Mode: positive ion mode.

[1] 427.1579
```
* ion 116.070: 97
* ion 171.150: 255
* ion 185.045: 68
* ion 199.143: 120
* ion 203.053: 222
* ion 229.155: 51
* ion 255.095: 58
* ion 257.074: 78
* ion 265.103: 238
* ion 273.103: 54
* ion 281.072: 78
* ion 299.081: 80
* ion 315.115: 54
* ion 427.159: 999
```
Ion formula probably C18H28NaO10+. A better scan would help confirm this. tR 3.2 min.

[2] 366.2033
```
* ion 86.098: 315 C5H12N+
* ion 120.082: 397 C8H10N+
* ion 121.084: 77
* ion 128.106: 133
* ion 136.074: 57
* ion 166.086: 153 C9H12NO2+
* ion 173.102: 48
* ion 173.130: 999 C8H17N2O2+ (loss of C10H11NO3)
* ion 174.135: 86
* ion 203.023: 71
* ion 204.043: 64
* ion 210.077: 48 C10H12NO4+ (loss of C8H16N2O)
* ion 221.037: 49
* ion 277.060: 46
```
Tentatively Ser-Leu-Phe, CC(C)CC(NC(=O)C(N)CO)C(=O)NC(Cc1ccccc1)C(=O)O or a related isomer (C18H27N3O5, [M+H]+). Likely class: Polypeptides. tR 3.2 min.
Ranked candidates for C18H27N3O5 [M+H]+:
- 25% Ser-Leu-Phe, CC(C)CC(NC(=O)C(N)CO)C(=O)NC(Cc1ccccc1)C(=O)O
- 7% Ser-Ile-Phe, CCC(C)C(NC(=O)C(N)CO)C(=O)NC(Cc1ccccc1)C(=O)O
- 68% other

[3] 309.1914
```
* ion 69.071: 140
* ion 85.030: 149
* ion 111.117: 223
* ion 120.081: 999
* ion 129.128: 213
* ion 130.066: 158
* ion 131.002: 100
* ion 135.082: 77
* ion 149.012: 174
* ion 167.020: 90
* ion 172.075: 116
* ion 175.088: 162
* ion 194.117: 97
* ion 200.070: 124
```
Losses from the precursor: C6H12O6 to 129.128. Small ions: 130.066 C9H8N+, 120.081 C8H10N+, 111.117 C8H15+, 69.071 C5H9+. Often a marker: 130.066 (indole methylene), 120.081 (phenylalanine immonium); isomers are possible. tR 3.2 min.

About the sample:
Organism or sample type: Malus domestica
Acquired on: maXis
Strain: Ribston Pippin
Material: apple cider
